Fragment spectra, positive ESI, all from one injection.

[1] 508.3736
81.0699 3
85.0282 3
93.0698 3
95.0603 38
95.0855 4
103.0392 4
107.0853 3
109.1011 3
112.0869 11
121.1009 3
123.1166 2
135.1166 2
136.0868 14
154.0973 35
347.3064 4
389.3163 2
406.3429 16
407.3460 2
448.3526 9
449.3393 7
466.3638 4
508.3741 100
Precursor loses C2H2O to 466.3638, C2H4O2 to 448.3526. Best ion formula, uncertain: C28H50N3O5+. Elutes at 5.6 min.

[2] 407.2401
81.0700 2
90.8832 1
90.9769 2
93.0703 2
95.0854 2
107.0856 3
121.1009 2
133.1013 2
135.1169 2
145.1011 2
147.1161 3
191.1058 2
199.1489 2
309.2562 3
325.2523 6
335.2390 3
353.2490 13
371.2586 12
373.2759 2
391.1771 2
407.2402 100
Best ion formula, uncertain: C21H36NaO6+. This spectrum alone may not be enough to confirm it. Elutes at 5.6 min.

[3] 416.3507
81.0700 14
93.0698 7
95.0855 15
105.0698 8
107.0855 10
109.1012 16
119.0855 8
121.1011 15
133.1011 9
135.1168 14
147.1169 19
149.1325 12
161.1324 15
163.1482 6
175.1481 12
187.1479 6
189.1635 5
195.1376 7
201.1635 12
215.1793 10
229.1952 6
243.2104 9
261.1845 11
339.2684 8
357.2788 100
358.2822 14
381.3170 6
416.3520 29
Precursor loses C3H9N to 357.2788. Best ion formula, uncertain: C27H46NO2+. Elutes at 5.3 min.

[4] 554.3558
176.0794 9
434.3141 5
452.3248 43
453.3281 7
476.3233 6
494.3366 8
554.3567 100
Precursor loses C2H4O2 to 494.3366. Best ion formula, uncertain: C30H49N3NaO5+. Elutes at 5.6 min.

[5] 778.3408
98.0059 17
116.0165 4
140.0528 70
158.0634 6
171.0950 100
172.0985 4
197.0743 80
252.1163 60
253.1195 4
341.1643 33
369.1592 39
Tentatively CC(C)c1nc(CN(C)C(=O)NC(CCN(C=O)CCO)C(=O)NC(CCC(Cc2ccccc2)NC(=O)OCc2cncs2)Cc2ccccc2)cs1 or a related isomer (C39H51N7O6S2, [M+H]+). Likely class: Carboxylic acids and derivatives. Elutes at 5.3 min.
Ranked candidates for C39H51N7O6S2 [M+H]+: 8% COCC(=O)NCCC(NC(=O)N(C)Cc1csc(C(C)C)n1)C(=O)NC(CCC(Cc1ccccc1)NC(=O)OCc1cncs1)Cc1ccccc1 (in silico); 6% CC(C)c1nc(CN(C)C(=O)NC(CCN(C=O)CCO)C(=O)NC(CCC(Cc2ccccc2)NC(=O)OCc2cncs2)Cc2ccccc2)cs1; 86% not listed

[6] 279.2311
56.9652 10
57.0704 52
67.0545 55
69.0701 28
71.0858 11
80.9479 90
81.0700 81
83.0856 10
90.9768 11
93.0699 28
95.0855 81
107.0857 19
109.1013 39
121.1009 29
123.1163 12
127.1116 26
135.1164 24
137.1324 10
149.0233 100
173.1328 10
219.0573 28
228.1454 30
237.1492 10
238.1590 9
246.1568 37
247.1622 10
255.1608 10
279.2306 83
Best ion formula, uncertain: C18H31O2+. Elutes at 5.6 min.

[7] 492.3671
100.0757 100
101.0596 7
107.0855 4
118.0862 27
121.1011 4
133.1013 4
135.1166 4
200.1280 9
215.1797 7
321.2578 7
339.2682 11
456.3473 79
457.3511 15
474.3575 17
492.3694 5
Precursor loses H2O to 474.3575, 2 H2O to 456.3473. [M+H]+ of C29H49NO5; probably Val-DCA, CC(C)C(NC(=O)CCC(C)C1CCC2C3CCC4CC(O)CCC4(C)C3CC(O)C12C)C(=O)O or a near isomer. Likely class: Steroids and steroid derivatives. Elutes at 5.4 min.

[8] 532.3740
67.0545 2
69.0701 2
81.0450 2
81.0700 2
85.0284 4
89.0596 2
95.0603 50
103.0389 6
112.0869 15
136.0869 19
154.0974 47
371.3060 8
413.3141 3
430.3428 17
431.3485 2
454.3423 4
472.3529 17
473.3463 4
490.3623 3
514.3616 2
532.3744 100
Precursor loses C2H4O2 to 472.3529. Best ion formula, uncertain: C30H50N3O5+. Another ion of the same compound would help confirm this. Elutes at 5.5 min.

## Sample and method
Organism: Homo sapiens
MS platform: Q Exactive
Sample metadata: method: C18 RP UHPLC positive, Q Exactive; treatment: stored dry (no buffer); material: stool
Dataset: Neurogerm Core buffer-stored samples.
Accession: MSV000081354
